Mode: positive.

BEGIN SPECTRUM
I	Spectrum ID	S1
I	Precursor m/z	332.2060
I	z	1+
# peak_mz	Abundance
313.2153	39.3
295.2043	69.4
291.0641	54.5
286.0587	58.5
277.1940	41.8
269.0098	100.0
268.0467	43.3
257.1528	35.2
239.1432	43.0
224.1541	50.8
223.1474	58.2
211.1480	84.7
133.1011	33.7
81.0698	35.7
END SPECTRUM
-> Ion formula probably C16H30NO6+. A better scan would help confirm this. It comes off at 43 s.

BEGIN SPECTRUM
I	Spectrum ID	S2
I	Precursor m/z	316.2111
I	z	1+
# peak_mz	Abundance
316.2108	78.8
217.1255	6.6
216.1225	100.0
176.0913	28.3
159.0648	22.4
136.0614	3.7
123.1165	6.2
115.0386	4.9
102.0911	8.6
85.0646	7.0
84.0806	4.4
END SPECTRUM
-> [M+H]+ of C16H29NO5; best candidate, uncertain: COC(=O)CCC(=O)OCCN1C(C)(C)CC(O)CC1(C)C. (p = 0.65). It comes off at 43 s.
Fragment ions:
- 84.0806: C5H10N+
- 85.0646: C5H9O+
- 102.0911: C5H12NO+
- 115.0386: C5H7O3+
- 159.0648: C7H11O4+
- 176.0913: C7H14NO4+
- 216.1225: C10H18NO4+
- 316.2108: C16H30NO5+ precursor
Candidates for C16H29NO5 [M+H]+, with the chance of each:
- COC(=O)CCC(=O)OCCN1C(C)(C)CC(O)CC1(C)C, p=65%
- C=C(CC(=O)OC)OOCCN1C(C)(C)CC(O)CC1(C)C, p=6%
- COC(=O)CCC(=O)OCCN1C(C)(C)CCC(O)C1(C)C, p=3%
- not listed, p=26%

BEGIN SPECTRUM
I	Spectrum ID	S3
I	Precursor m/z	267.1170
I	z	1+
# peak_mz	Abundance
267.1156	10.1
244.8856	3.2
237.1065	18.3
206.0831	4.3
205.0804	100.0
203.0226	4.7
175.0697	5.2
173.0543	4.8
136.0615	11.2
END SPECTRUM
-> Ion C8H16N6NaO3+, likely [M+Na]+ of C8H16N6O3; structure open. (p = 0.78). It comes off at 43 s.
Fragment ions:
- 136.0615: C5H6N5+
- 205.0804: C6H10N6NaO+ loss of C2H6O2
- 237.1065: C7H14N6NaO2+ loss of CH2O
- 267.1156: C8H16N6NaO3+ precursor
Candidates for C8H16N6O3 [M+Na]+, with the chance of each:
- COCN(COC)c1nc(N)nc(NCO)n1, p=47%
- COCNc1nc(NCO)nc(NCOC)n1, p=10%
- COCNc1nc(N)nc(N(CO)COC)n1, p=5%
- not listed, p=38%

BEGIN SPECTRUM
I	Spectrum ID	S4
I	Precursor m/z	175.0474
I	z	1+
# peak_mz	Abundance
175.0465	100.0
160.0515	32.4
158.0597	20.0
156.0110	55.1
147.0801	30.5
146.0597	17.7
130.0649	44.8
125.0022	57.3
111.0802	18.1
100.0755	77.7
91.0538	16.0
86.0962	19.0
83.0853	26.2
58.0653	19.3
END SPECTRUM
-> Unassigned. It comes off at 45 s.

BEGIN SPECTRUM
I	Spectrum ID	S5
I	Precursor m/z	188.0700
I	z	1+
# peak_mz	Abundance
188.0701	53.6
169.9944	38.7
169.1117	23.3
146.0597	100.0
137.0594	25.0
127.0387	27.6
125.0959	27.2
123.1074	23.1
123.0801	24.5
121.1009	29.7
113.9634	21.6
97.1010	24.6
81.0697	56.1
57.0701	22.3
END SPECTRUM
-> Ion formula probably C11H10NO2+. Much of the strong signal is not assigned to this ion. It comes off at 47 s.

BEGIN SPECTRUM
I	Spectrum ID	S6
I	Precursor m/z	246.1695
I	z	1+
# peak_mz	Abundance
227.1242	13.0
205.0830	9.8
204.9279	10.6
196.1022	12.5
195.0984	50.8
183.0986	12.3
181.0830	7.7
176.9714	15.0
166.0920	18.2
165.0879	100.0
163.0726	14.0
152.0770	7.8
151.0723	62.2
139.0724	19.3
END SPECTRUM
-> Ion formula C12H24NO4+; adduct and structure open. A better scan would help confirm this. Much of the strong signal is not assigned to this ion. It comes off at 50 s.

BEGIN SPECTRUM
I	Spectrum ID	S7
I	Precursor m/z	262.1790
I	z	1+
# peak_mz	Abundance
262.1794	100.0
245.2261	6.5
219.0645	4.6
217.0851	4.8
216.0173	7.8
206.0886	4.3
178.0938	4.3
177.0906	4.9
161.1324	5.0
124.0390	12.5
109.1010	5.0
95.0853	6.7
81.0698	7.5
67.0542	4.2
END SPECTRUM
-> Ion C16H24NO2+, likely [M+H]+ of C16H23NO2; structure open. A better scan would help confirm this. (p = 0.84). It comes off at 52 s.
Fragment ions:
- 67.0542: C5H7+
- 81.0698: C6H9+
- 95.0853: C7H11+
- 109.1010: C8H13+
- 124.0390: C6H6NO2+
- 161.1324: C12H17+
- 177.0906: C11H13O2+ loss of C5H11N
- 262.1794: C16H24NO2+ precursor
Candidates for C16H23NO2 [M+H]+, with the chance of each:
- deoxy-PF1140, CC1CC(C)C2c3c(ccnc3O)OC(C)C2(C)C1, p=7%
- C=CC1(C)CC(C)CC(C)C1c1c(O)cc[nH]c1=O, p=6%
- CCC1CC(CC)C2C3CC(c4c(O)[nH]c(O)c43)C12, p=3%
- not listed, p=84%

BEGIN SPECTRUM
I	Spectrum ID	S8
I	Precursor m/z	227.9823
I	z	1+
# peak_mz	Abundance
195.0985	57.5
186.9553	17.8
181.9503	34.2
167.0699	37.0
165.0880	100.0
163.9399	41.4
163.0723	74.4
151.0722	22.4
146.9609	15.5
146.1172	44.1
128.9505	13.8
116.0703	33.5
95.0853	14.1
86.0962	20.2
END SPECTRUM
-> Reads as iron adduct ion (FeC6H8N2O4+). (p = 0.71). It comes off at 52 s.

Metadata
Species: Alternaria
MS platform: Q Exactive
Time: 3 weeks
Material: fungal culture extract
Method: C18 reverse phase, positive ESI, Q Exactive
Extract: ethyl acetate
Study: Chemical and Genetic Fungal Diversity
